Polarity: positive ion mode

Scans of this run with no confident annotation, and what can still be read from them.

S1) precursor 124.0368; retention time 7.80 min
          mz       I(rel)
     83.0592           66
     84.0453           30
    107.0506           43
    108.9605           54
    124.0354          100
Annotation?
Tentative composition C4H7NNaO2+. This scan alone may not settle the call.

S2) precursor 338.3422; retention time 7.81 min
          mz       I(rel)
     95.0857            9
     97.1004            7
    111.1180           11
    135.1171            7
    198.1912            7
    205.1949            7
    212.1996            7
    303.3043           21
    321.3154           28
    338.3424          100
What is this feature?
A weak lead: FA 22:1 amide, C22H43NO, [M+H]+.
Peak formulas, by exact mass: 95.0857 C7H11+; 97.1004 C7H13+; 135.1171 C10H15+; 212.1996 C13H26NO+; 303.3043 C22H39+; 321.3154 C22H41O+; 338.3424 precursor

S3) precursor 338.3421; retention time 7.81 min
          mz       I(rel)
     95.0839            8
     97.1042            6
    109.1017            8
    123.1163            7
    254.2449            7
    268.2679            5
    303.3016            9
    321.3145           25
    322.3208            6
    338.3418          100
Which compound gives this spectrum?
A weak lead: FA 22:1 amide, C22H43NO, [M+H]+.
Peak formulas, by exact mass: 109.1017 C8H13+; 123.1163 C9H15+; 321.3145 C22H41O+; 338.3418 precursor

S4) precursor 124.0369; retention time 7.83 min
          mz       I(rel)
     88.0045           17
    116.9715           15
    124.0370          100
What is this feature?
Tentative composition C4H7NNaO2+. This scan alone may not settle the call.

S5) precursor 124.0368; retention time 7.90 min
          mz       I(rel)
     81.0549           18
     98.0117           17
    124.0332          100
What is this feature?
Tentative composition C4H7NNaO2+. This scan alone may not settle the call.

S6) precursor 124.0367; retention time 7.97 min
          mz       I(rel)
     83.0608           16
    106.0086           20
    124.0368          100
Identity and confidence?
Tentative composition C4H7NNaO2+. This scan alone may not settle the call.

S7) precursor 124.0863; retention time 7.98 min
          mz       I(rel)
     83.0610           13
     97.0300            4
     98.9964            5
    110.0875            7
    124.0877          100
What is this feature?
The ion is C6H10N3+. This scan alone may not settle the call.

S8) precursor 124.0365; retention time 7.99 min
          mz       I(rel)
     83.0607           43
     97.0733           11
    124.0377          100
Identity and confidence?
Tentative composition C4H7NNaO2+. This scan alone may not settle the call.

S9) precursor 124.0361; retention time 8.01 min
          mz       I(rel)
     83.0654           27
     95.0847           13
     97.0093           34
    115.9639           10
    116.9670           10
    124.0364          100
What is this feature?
Tentative composition C4H7NNaO2+. This scan alone may not settle the call.

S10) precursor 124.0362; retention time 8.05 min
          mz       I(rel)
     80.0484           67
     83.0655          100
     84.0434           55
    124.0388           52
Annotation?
Tentative composition C4H7NNaO2+. This scan alone may not settle the call.

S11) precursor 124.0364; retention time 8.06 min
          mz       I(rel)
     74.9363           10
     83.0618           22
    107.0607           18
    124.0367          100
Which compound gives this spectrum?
Tentative composition C4H7NNaO2+. This scan alone may not settle the call.

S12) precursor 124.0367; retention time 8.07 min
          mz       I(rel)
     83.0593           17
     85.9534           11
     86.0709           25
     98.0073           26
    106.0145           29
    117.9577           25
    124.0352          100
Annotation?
Tentative composition C4H7NNaO2+. This scan alone may not settle the call.

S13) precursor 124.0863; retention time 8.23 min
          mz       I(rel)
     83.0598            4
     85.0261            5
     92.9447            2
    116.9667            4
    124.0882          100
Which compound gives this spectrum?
The ion is C6H10N3+. This scan alone may not settle the call.

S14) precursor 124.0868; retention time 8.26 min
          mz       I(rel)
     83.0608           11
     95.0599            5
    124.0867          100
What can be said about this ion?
The ion is C6H10N3+. This scan alone may not settle the call.
Peak formulas, by exact mass: 83.0608 C4H7N2+; 95.0599 C5H7N2+; 124.0867 precursor

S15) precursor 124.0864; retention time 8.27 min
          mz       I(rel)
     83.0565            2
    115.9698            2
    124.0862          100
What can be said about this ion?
Tentative composition C6H10N3+. This scan alone may not settle the call.
